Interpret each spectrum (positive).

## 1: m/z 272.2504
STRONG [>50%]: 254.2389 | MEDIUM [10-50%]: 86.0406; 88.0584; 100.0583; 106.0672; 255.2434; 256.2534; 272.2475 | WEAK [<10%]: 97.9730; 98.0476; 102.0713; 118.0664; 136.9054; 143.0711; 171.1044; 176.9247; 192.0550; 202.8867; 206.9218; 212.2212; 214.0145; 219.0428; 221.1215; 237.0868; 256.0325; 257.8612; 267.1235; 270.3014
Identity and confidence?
Mass differences fit H2O to 254.2389. Elutes at 4.4 min.

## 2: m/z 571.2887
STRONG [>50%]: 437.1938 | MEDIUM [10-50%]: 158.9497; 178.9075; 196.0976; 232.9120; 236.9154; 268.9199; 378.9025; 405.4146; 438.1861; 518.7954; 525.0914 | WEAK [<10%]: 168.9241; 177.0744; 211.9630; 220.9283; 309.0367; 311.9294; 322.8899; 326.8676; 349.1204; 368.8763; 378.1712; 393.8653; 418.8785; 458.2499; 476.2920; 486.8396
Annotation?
Best ion formula, uncertain: C32H43O9+. This scan alone may not settle the call. Estimated probability 0.65. Elutes at 5.4 min.

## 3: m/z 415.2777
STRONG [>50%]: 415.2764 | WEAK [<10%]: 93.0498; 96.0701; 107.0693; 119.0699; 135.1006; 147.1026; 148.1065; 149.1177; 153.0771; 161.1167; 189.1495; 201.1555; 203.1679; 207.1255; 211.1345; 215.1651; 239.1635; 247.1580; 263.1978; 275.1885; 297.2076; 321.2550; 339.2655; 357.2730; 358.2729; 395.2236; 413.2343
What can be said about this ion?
Small ions: 149.1177 C7H17O3+, 135.1006 C6H15O3+, 119.0699 C5H11O3+. Elutes at 5.7 min.

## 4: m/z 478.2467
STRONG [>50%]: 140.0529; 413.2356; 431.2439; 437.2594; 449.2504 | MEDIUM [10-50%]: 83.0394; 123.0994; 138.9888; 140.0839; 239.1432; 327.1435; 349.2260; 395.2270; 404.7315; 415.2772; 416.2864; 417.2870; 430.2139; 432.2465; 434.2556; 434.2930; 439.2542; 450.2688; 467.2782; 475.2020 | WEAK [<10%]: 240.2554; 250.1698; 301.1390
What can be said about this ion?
Mass differences fit CO2 to 434.2556. Elutes at 5.9 min.

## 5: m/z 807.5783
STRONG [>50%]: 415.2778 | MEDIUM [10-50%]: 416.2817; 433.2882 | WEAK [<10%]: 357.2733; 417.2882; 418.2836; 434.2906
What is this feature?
Best ion formula, uncertain: C48H80NaO8+. This scan alone may not settle the call. Elutes at 5.7 min.

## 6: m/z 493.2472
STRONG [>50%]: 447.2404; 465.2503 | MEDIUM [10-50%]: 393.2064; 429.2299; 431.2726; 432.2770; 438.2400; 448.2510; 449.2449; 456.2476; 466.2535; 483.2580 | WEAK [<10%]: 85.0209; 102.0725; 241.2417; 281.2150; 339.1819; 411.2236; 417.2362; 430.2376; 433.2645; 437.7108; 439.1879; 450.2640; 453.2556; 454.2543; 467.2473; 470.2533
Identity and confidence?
Best ion formula, uncertain: C27H33N4O5+. This scan alone may not settle the call. Estimated probability 0.79. Elutes at 4.8 min.

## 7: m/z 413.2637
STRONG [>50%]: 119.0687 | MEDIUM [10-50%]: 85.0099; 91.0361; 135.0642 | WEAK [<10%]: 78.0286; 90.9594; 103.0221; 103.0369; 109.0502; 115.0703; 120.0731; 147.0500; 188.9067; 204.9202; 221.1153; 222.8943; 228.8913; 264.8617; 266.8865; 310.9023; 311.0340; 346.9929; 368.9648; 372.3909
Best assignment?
Best ion formula, uncertain: C24H38NaO4+. This scan alone may not settle the call. Elutes at 5.5 min.

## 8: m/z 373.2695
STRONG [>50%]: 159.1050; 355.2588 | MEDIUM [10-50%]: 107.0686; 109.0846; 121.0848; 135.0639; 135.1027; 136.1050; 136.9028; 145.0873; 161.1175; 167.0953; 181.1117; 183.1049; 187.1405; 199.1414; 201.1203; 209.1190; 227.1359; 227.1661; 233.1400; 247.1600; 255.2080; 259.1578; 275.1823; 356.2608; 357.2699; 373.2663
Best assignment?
Tentatively Lipoxamycin, CC(C)CCCC(=O)CCCCCCC(=O)CCN(O)C(=O)C(N)CO (C19H36N2O5, [M+H]+). Elutes at 5.5 min.

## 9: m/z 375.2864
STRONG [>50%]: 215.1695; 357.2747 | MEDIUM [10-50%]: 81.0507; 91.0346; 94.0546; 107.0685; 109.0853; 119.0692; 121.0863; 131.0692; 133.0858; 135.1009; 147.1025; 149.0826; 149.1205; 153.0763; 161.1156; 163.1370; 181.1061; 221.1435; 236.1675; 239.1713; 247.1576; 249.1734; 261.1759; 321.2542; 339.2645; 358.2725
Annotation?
Mass differences fit H2O to 357.2747, 2 H2O to 339.2645, 3 H2O to 321.2542. Small ions: 135.1009 C6H15O3+, 121.0863 C5H13O3+. Elutes at 5.7 min.

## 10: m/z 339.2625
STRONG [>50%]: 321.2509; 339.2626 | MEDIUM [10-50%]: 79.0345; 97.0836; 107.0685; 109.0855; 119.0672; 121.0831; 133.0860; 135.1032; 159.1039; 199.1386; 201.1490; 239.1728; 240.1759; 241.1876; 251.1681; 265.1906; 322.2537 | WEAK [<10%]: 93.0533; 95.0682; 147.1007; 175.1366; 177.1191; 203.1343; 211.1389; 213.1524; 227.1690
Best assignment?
Mass differences fit H2O to 321.2509. Elutes at 5.8 min.

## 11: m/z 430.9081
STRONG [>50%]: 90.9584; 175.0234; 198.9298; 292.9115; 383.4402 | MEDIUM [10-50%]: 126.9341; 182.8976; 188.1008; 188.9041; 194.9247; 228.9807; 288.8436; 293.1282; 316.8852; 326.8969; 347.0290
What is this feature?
Reads as inorganic or metal-containing ion. Estimated probability 0.65. Elutes at 4.6 min.

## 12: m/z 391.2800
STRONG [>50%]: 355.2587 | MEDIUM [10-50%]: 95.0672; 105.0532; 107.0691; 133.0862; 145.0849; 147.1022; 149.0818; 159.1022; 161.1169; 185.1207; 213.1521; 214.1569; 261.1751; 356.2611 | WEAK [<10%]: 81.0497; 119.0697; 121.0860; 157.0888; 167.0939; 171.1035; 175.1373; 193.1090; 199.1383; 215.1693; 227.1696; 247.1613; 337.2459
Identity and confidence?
Formula candidates: C19H39N2O6+, score 0.14. Mass differences fit 2 H2O to 355.2587. Small ions: 159.1022 C8H15O3+, 147.1022 C7H15O3+, 133.0862 C6H13O3+, 121.0860 C5H13O3+, 119.0697 C5H11O3+. Often a marker: 133.0862 (polyethylene glycol unit); isomers are possible. Elutes at 4.7 min.

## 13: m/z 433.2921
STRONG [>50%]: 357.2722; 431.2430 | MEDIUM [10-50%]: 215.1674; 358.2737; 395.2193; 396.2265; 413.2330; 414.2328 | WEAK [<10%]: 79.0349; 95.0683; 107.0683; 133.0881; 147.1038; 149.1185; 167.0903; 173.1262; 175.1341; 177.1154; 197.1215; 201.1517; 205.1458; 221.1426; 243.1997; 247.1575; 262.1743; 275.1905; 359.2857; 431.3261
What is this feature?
Best ion formula, uncertain: C24H42NaO5+. This ion alone may not settle the call. Some main peaks are unassigned, so the spectrum may be mixed. Elutes at 5.8 min.

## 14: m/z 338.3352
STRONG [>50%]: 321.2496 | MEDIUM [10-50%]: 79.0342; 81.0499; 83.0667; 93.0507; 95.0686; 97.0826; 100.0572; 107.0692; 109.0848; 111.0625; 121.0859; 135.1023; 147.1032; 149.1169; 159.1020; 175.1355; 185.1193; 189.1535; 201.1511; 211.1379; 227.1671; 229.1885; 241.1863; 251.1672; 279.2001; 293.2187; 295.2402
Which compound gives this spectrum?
Small ions: 135.1023 C6H15O3+, 121.0859 C5H13O3+. Elutes at 5.9 min.

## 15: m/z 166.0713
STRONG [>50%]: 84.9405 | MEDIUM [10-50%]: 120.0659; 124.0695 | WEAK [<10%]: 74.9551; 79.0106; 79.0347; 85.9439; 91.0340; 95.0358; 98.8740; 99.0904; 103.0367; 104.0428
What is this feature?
Mass differences fit CH2O2 to 120.0659. Small ions: 120.0659 C4H10NO3+. Elutes at 4.2 min.

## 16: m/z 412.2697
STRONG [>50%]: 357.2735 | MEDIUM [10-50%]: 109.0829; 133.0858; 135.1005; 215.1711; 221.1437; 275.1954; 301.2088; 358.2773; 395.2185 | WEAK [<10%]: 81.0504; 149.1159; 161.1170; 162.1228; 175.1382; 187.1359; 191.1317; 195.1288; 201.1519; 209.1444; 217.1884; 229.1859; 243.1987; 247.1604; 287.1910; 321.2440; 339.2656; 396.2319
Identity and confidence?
Best ion formula, uncertain: C22H38NO6+. This scan alone may not settle the call. Some main peaks are unassigned, so the spectrum may be mixed. Elutes at 5.8 min.

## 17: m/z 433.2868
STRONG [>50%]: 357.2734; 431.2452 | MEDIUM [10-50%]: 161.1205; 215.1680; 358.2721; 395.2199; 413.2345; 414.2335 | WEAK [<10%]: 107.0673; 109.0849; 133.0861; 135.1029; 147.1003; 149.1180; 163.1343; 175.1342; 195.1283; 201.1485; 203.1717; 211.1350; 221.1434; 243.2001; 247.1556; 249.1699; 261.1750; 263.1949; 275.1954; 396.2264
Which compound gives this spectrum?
Small ions: 149.1180 C7H17O3+, 133.0861 C6H13O3+. Elutes at 5.8 min.

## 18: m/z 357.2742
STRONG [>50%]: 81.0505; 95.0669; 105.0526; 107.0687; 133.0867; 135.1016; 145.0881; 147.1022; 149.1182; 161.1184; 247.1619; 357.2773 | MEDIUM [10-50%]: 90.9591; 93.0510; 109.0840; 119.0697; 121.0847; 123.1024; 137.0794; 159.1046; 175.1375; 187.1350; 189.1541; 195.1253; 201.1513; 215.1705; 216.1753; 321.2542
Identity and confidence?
Best ion formula, uncertain: C22H38NaO2+. Possibly formed in the source. Some main peaks are unassigned, so the spectrum may be mixed. Elutes at 5.7 min.

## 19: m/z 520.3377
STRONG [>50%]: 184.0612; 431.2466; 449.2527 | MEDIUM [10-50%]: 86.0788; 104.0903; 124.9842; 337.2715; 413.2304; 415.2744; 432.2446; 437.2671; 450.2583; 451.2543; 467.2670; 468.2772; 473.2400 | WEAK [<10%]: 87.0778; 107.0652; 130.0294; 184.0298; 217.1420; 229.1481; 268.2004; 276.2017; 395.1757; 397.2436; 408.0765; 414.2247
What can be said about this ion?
Best ion formula, uncertain: C26H51NO7P+. This scan alone may not settle the call. Elutes at 5.9 min.

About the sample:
Mass spectrometer: maXis
Time: 72 h anaerobic incubation
Method: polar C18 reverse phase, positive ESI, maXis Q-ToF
Extract: methanol
Strain: Lactobacillus gasseri EX336960VC01
Run type: medium control
Medium: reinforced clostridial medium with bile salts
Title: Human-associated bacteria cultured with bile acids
